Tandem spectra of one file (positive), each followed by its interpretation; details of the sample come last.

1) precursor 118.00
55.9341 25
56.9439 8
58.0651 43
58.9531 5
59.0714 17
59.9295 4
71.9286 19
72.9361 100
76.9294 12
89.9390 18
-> Likely inorganic or metal-containing ion. Eluted at 11.0 min.

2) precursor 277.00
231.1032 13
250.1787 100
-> Likely inorganic or metal-containing ion. This scan alone may not settle the call. Eluted at 11.0 min.

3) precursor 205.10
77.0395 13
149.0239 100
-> Likely inorganic or metal-containing ion. This scan alone may not settle the call. Eluted at 11.0 min.

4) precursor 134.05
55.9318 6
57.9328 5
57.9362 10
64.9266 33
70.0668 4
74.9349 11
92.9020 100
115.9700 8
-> Likely inorganic or metal-containing ion. Eluted at 11.1 min.

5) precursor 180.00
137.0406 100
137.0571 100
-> Likely inorganic or metal-containing ion. This scan alone may not settle the call. Eluted at 11.1 min.

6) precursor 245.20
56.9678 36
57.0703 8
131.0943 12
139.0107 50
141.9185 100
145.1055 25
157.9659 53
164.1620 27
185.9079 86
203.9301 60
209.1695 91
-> Likely inorganic or metal-containing ion. This scan alone may not settle the call. Eluted at 11.1 min.

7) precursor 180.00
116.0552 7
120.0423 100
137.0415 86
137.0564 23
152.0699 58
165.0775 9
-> Likely inorganic or metal-containing ion. This scan alone may not settle the call. Eluted at 11.1 min.

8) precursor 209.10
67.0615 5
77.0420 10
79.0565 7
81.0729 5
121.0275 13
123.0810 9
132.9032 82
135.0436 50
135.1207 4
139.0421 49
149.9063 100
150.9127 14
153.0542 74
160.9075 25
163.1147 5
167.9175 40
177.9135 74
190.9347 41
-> Likely inorganic or metal-containing ion. This scan alone may not settle the call. Eluted at 11.2 min.

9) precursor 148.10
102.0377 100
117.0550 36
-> Likely inorganic or metal-containing ion. This scan alone may not settle the call. Eluted at 11.2 min.

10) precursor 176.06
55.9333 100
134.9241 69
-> Likely inorganic or metal-containing ion. This scan alone may not settle the call. The spectrum may be mixed. Eluted at 11.2 min.

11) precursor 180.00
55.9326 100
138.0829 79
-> Likely inorganic or metal-containing ion. This scan alone may not settle the call. Eluted at 11.2 min.

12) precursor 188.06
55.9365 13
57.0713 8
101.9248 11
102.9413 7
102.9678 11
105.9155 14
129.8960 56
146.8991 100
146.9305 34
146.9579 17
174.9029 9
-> Likely inorganic or metal-containing ion. Eluted at 11.3 min.

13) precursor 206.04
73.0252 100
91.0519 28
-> Likely inorganic or metal-containing ion. This scan alone may not settle the call. Eluted at 11.3 min.

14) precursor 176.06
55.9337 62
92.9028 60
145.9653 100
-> Likely inorganic or metal-containing ion. This scan alone may not settle the call. Eluted at 11.3 min.

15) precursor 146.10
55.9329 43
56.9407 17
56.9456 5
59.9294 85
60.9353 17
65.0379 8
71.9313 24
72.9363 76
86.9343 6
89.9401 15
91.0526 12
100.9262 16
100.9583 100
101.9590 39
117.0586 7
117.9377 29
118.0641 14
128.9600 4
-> Likely inorganic or metal-containing ion. Eluted at 11.3 min.

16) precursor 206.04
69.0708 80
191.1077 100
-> Likely inorganic or metal-containing ion. This scan alone may not settle the call. Eluted at 11.3 min.

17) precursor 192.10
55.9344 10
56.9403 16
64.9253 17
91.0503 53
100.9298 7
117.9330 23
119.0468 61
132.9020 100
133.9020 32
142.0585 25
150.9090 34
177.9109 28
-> Likely inorganic or metal-containing ion. This scan alone may not settle the call. Eluted at 11.3 min.

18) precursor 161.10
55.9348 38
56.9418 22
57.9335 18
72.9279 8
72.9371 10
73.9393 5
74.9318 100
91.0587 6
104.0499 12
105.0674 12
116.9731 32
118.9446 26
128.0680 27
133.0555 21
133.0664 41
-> Likely inorganic or metal-containing ion. This scan alone may not settle the call. Eluted at 11.3 min.

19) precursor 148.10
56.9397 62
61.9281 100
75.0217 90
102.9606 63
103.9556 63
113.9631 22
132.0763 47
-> Likely inorganic or metal-containing ion. This scan alone may not settle the call. Eluted at 11.4 min.

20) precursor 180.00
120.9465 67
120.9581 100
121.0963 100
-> Likely inorganic or metal-containing ion. This scan alone may not settle the call. Eluted at 11.4 min.

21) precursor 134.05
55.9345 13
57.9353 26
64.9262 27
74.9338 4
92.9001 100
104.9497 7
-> Likely inorganic or metal-containing ion. Eluted at 11.5 min.

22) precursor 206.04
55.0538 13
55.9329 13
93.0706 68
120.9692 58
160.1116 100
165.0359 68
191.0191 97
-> Likely inorganic or metal-containing ion. This scan alone may not settle the call. Eluted at 11.5 min.

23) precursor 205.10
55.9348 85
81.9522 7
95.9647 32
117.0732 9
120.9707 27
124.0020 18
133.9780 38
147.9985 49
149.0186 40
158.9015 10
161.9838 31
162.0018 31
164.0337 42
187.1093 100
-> Likely inorganic or metal-containing ion. This scan alone may not settle the call. Eluted at 11.5 min.

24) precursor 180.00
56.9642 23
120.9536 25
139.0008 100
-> Likely inorganic or metal-containing ion. This scan alone may not settle the call. Eluted at 11.5 min.

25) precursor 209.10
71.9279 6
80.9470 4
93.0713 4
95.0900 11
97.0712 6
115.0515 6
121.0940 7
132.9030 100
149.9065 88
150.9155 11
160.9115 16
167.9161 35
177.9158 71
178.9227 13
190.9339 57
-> Likely inorganic or metal-containing ion. Eluted at 11.6 min.

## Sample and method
Organism: Mus musculus
MS platform: ABI Sciex 5600 TripleTOF
Preparation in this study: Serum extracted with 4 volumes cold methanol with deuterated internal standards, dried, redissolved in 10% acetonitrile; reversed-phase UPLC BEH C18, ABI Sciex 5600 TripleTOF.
Treatment: untreated control
Genotype: wild type
Material: serum
Sample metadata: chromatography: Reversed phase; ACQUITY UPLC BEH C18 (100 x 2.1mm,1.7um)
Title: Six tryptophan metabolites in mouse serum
